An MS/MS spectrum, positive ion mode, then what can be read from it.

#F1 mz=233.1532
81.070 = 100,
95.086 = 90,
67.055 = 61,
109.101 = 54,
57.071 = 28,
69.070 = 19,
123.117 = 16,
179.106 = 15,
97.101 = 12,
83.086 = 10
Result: Likely formula C15H20O2 ([M+H]+, ion C15H21O2+). Estimated probability 0.84. RT = 5 s.
Peak formulas, by exact mass: m/z 123.117 C9H15+ | m/z 109.101 C8H13+ | m/z 97.101 C7H13+ | m/z 95.086 C7H11+ | m/z 83.086 C6H11+ | m/z 81.070 C6H9+ | m/z 69.070 C5H9+ | m/z 67.055 C5H7+ | m/z 57.071 C4H9+
Chance of each structure for C15H20O2 [M+H]+: C=C1C(=O)OC2CC3(C)CCCC(=C)C3CC12, p=15% | something else, p=85%

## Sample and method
Acquired on: Q Exactive Plus
Study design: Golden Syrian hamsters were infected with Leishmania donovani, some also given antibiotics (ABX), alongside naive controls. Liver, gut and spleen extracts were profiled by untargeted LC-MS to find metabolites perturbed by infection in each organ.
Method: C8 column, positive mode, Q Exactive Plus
Run type: pooled QC
Dataset: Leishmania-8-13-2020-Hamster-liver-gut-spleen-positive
